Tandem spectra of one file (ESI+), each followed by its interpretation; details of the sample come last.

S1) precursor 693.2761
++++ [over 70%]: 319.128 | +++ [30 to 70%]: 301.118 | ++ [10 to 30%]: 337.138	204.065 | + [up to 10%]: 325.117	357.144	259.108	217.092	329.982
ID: Ion formula probably C35H41N4O11+. Eluted at 288 s.

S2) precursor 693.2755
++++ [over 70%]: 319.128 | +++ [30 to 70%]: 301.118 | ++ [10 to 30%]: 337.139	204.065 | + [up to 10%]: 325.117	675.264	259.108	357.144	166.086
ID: Likely formula C35H40N4O11 ([M+H]+, ion C35H41N4O11+). Eluted at 287 s.
Candidates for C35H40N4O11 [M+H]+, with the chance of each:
  COC(=O)C1C(=O)c2c([nH]c(Cc3[nH]c(C=O)c(C)c3CCO)c2C)C1c1[nH]c(C=C2NC(=O)C(C(O)CO)=C2CO)c(C)c1CCC(=O)O (in silico): 0.11
  something else: 0.89

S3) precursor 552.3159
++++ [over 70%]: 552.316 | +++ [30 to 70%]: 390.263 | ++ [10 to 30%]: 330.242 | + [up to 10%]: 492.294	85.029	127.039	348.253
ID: Losses from the precursor: C6H10O5 to 390.263. Ion formula probably C29H46NO9+. Eluted at 274 s.

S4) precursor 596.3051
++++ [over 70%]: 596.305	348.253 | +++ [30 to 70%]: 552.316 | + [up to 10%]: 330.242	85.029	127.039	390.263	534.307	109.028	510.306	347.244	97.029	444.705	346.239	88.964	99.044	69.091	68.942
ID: Losses from the precursor: CO2 to 552.316. Fragments with one fitting formula: 85.029 C4H5O2+. Tentative formulas, best first: C30H46NO11+ (score 0.20, explains 87%). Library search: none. Eluted at 274 s.

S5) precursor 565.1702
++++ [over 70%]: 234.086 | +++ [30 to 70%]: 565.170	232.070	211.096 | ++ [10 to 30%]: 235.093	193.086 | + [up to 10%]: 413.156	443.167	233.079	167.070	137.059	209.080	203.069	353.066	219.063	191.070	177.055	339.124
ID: Likely formula C25H34O11S ([M+Na]+, ion C25H34NaO11S+). Eluted at 295 s.

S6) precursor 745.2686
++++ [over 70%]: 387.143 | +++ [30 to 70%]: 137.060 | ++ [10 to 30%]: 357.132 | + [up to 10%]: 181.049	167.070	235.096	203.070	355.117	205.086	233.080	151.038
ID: Tentative formulas, best first: C37H45O16+ (score 0.68, explains 97%); C35H46NaO16+ (score 0.09, explains 97%). Top candidate: [M+H]+ of C37H44O16. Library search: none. Eluted at 276 s.

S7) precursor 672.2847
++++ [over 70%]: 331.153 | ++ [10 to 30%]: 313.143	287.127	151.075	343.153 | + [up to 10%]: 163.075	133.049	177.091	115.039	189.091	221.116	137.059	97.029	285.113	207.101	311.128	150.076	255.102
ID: [M+NH4]+ of C31H42O15; a weak lead is COc1cc(C2Oc3c(OC)cc(CCCO)cc3C2COC2OC(COC3OCC(O)(CO)C3O)C(O)C(O)C2O)ccc1O or something close to it. Likely class: 2-arylbenzofuran flavonoids. Eluted at 273 s.
Candidates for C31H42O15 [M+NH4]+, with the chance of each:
  COc1cc(C2Oc3c(OC)cc(CCCO)cc3C2COC2OC(COC3OCC(O)(CO)C3O)C(O)C(O)C2O)ccc1O: 0.14
  COc1cc(C2Oc3c(OC)cc(CCCO)cc3C2CO)ccc1OC1OC(COC2OCC(O)(CO)C2O)C(O)C(O)C1O: 0.04
  something else: 0.82

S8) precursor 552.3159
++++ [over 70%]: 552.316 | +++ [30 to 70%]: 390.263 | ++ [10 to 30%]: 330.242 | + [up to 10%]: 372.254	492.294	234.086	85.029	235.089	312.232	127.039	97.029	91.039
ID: Losses from the precursor: C6H10O5 to 390.263. Ion formula probably C29H46NO9+. Eluted at 276 s.

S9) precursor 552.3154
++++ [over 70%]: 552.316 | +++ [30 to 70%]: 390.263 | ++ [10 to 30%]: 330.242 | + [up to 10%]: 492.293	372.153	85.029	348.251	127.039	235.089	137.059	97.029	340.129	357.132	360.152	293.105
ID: Losses from the precursor: C6H10O5 to 390.263. Ion formula probably C29H46NO9+. Eluted at 281 s.

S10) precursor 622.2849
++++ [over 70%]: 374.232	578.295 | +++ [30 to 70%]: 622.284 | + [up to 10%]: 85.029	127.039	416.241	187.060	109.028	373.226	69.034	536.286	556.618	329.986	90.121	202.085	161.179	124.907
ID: Losses from the precursor: CO2 to 578.295. Tentative formulas, best first: C31H44NO12+ (score 0.36, explains 84%); C24H49NO15P+ (score 0.10, explains 87%). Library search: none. Eluted at 293 s.

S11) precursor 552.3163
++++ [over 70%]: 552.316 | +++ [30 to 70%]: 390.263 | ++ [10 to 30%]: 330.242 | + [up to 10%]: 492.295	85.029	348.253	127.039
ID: Losses from the precursor: C6H10O5 to 390.263. Ion formula probably C29H46NO9+. Eluted at 278 s.

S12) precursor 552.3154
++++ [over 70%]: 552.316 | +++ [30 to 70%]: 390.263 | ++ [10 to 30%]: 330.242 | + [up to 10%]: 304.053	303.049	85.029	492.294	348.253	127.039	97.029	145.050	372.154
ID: Losses from the precursor: C6H10O5 to 390.263. Ion formula probably C29H46NO9+. Eluted at 282 s.

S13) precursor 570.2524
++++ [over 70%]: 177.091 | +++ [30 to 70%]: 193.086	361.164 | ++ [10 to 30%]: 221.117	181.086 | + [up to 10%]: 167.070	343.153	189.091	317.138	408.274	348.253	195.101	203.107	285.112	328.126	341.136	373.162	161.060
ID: [M+NH4]+ of C27H36O12; a weak lead is COc1cc(C2Oc3c(OC)cc(CCCO)cc3C2COC2OC(CO)C(O)C(O)C2O)cc(OC)c1O or something close to it. Likely class: 2-arylbenzofuran flavonoids. Eluted at 281 s.
Candidates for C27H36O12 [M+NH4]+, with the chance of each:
  COc1cc(C2Oc3c(OC)cc(CCCO)cc3C2COC2OC(CO)C(O)C(O)C2O)cc(OC)c1O: 0.25
  something else: 0.75

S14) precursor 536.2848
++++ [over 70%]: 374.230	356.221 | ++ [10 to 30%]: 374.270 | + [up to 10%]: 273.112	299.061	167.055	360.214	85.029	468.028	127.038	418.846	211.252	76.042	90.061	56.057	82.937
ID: Losses from the precursor: C6H12O6 to 356.221. Tentative formulas, best first: C28H42NO9+ (score 0.71, explains 76%). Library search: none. Eluted at 277 s.

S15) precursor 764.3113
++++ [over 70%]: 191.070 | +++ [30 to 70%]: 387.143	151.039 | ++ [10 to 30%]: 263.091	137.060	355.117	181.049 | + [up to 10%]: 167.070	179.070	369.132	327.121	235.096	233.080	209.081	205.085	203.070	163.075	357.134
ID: [M+NH4]+ of C37H46O16; a weak lead is COc1cc(C2OC(c3cc(OC)c(OC(CO)C(O)c4ccc(OC5OC(CO)C(O)C(O)C5O)c(OC)c4)c(OC)c3)C3COCC23)ccc1O or something close to it. Eluted at 298 s.

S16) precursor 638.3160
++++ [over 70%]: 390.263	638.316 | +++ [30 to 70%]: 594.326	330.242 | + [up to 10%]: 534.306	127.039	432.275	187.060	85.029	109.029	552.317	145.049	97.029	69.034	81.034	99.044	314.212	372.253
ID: Losses from the precursor: CO2 to 594.326. Tentative formulas, best first: C32H48NO12+ (score 0.46, explains 100%). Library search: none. Eluted at 291 s.

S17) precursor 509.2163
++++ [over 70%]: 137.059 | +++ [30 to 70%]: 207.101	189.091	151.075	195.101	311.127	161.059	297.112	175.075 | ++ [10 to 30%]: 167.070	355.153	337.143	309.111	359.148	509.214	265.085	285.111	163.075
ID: Likely formula C29H32O8 ([M+H]+, ion C29H33O8+). Eluted at 282 s.

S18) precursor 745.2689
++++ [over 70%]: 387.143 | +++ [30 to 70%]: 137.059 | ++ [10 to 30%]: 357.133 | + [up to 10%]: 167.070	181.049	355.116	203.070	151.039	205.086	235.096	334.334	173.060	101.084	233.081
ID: Tentative formulas, best first: C37H45O16+ (score 0.74, explains 94%). Top candidate: [M+H]+ of C37H44O16. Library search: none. Eluted at 283 s.

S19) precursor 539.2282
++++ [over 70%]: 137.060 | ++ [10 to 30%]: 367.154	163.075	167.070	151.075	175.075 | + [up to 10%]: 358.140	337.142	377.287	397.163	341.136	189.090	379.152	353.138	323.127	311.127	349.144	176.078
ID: Likely formula C30H34O9 ([M+H]+, ion C30H35O9+). Eluted at 290 s.
Candidates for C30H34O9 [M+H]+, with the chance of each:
  COc1cc(CC(CO)c2cc(CC3COC(=O)C3Cc3ccc(O)c(OC)c3)cc(OC)c2O)ccc1O (in silico): 0.06
  Spathulatol, COc1cc(C2Oc3c(OC)cc4c(c3C2CO)C(c2ccc(O)c(OC)c2)C(CO)C(CO)C4)ccc1O: 0.05
  something else: 0.89

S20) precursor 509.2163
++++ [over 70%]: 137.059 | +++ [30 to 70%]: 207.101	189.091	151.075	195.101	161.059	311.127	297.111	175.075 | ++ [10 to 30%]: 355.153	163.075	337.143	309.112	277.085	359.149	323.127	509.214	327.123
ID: Likely formula C29H32O8 ([M+H]+, ion C29H33O8+). Eluted at 281 s.

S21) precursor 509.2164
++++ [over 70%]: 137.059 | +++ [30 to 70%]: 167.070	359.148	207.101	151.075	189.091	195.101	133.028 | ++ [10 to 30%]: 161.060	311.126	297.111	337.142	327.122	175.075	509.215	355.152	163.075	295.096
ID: Likely formula C29H32O8 ([M+H]+, ion C29H33O8+). Eluted at 283 s.

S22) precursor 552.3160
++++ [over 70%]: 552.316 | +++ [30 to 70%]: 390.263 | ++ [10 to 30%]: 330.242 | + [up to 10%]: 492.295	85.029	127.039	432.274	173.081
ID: Losses from the precursor: C6H10O5 to 390.263. Ion formula probably C29H46NO9+. Eluted at 279 s.

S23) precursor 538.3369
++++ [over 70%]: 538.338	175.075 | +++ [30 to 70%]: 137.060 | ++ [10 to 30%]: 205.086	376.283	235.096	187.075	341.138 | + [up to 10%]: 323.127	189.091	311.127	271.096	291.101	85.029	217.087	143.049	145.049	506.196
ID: Losses from the precursor: C6H10O5 to 376.283. Fragments with one fitting formula: 85.029 C4H5O2+. Formula: undetermined. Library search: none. Eluted at 289 s.

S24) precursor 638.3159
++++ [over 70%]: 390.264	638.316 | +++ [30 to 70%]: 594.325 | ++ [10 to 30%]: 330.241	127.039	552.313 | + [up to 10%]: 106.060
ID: Losses from the precursor: CO2 to 594.325. Tentative formulas, best first: C32H48NO12+ (score 0.34, explains 92%). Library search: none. Eluted at 292 s.

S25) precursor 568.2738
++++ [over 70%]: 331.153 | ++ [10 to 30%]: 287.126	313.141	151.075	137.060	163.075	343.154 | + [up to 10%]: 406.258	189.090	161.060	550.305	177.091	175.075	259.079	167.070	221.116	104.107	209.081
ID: Likely formula C28H38O11 ([M+NH4]+, ion C28H42NO11+). Eluted at 282 s.

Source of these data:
Source: Tilia americana
Acquired on: Orbitrap Fusion
This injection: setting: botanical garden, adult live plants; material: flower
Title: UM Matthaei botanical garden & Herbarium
